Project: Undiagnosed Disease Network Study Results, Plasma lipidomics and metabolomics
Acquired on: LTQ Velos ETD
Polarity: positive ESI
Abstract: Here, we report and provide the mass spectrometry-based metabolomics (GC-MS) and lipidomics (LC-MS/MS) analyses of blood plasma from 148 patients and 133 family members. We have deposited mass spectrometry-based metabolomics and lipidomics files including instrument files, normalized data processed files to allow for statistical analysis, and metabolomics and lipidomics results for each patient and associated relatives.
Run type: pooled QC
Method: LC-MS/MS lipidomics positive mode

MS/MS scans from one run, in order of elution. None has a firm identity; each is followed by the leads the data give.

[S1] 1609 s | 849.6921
95.0853:17 C7H11+
109.1010:12 C8H13+
121.1013:8 C9H13+
123.1169:11 C9H15+
135.1169:7
211.2058:8 C14H27O+
263.2371:17 C18H31O+
303.2299:14 C18H32NaO2+
545.4572:12 C35H61O4+
547.4728:169 C35H63O4+
548.4758:42
567.4391:14
569.4543:190
570.4577:43
571.4690:7
573.4878:41 C37H65O4+
574.4918:11
595.4706:55
596.4742:14
599.5042:73 C39H67O4+
600.5077:18
601.5191:6
621.4855:103 C39H66NaO4+
622.4895:27
623.5025:8
849.6943:999 C53H94NaO6+ precursor
-> Tentative composition C53H94NaO6+.

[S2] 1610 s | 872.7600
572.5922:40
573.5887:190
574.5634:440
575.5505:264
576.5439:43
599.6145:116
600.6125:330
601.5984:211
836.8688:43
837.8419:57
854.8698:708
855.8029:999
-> The ion is C55H100NO6+. The selected precursor is its M+2 isotope peak.

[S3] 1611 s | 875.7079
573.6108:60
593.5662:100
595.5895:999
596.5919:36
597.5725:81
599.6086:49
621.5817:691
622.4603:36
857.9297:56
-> The ion is C55H96NaO6+. A better scan would help confirm this.

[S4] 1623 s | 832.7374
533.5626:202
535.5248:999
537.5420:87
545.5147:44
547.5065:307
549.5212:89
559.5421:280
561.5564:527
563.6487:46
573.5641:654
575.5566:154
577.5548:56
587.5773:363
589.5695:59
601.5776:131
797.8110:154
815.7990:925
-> Tentative composition C52H98NO6+.

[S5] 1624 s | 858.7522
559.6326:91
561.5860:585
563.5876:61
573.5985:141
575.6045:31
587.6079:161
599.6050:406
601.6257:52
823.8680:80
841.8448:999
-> Tentative composition C54H100NO6+. A better scan would help confirm this.

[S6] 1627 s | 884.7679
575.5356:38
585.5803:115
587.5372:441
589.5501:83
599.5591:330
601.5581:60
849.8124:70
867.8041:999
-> Tentative composition C56H102NO6+. Some main peaks are unassigned, so the spectrum may be mixed.

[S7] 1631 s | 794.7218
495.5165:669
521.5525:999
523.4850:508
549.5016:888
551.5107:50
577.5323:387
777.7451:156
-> Tentative composition C49H96NO6+. A better scan would help confirm this.

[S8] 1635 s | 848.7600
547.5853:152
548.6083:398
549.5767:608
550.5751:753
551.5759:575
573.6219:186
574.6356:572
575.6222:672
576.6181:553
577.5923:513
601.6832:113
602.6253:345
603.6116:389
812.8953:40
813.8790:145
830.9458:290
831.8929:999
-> Tentative composition C53H100NO6+. The selected precursor is its M+2 isotope peak.

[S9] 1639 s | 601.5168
91.0540:43 C7H7+
93.0696:144 C7H9+
95.0853:557 C7H11+
97.0645:29 C6H9O+
97.1009:170 C7H13+
105.0697:40 C8H9+
107.0854:138 C8H11+
109.1010:388 C8H13+
111.0803:36 C7H11O+
111.1166:84 C8H15+
119.0854:56 C9H11+
121.1012:292 C9H13+
123.1168:217 C9H15+
125.0962:25 C8H13O+
133.1012:95 C10H13+
135.1168:271 C10H15+
137.1325:107 C10H17+
139.1118:30 C9H15O+
147.1170:76 C11H15+
149.1325:171 C11H17+
151.1482:74 C11H19+
153.1276:39 C10H17O+
161.1326:85 C12H17+
163.1482:106 C12H19+
165.1638:40 C12H21+
175.1481:73 C13H19+
177.1639:36 C13H21+
189.1638:35 C14H21+
245.2265:69 C18H29+
247.2421:86 C18H31+
263.2370:210 C18H31O+
265.2527:172 C18H33O+
339.2887:24 C21H39O3+
527.4814:29 C36H63O2+ (C3H6O2 lost)
545.4929:50 C36H65O3+ (C3H4O lost)
601.5182:999 C39H69O4+ precursor
-> Ion C39H69O4+, likely [M+H-H2O]+ of C39H70O5; structure open.

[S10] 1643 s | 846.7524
547.5457:356 C37H71O2+
549.5228:999 C36H69O3+
551.5589:83
573.5319:998
575.5367:632
577.5739:119
601.5552:406 C40H73O3+
603.5546:42 C36H75O6+
811.7505:167
829.7920:861
-> Tentative composition C53H100NO6+.

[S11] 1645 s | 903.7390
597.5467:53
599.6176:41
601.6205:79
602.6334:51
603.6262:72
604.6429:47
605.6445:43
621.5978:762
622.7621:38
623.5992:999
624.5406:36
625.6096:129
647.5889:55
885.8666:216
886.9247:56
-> The ion is C57H100NaO6+. A better scan would help confirm this.

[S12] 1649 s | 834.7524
535.5809:999 C37H75O+
537.5798:506
547.5621:104
549.5450:714
561.5974:847 C39H77O+
563.5861:761
575.5987:669
577.6016:88
589.6138:287
603.6380:54
817.8490:370
-> Tentative composition C52H100NO6+. A better scan would help confirm this.

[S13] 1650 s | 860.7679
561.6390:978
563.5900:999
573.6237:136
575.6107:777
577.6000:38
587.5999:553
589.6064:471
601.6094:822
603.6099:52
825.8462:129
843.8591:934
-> Tentative composition C54H102NO6+.

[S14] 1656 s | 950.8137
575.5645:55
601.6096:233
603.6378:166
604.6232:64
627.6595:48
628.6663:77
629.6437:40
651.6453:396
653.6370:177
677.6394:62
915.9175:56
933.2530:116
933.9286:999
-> Tentative composition C61H108NO6+. A better scan would help confirm this. Some main peaks are unassigned, so the spectrum may be mixed.

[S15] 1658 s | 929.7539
597.5966:123 C42H77O+
599.6316:268
623.6451:104
625.6379:385
626.6306:44
647.6134:999 C46H79O+
648.6525:90
649.6456:128
673.6494:621 C45H85O3+
674.6321:67
911.8633:131
-> Ion C59H102NaO6+, likely [M+Na]+ of C59H102O6; structure open. Likely class: Glycerolipids. A better scan would help confirm this.
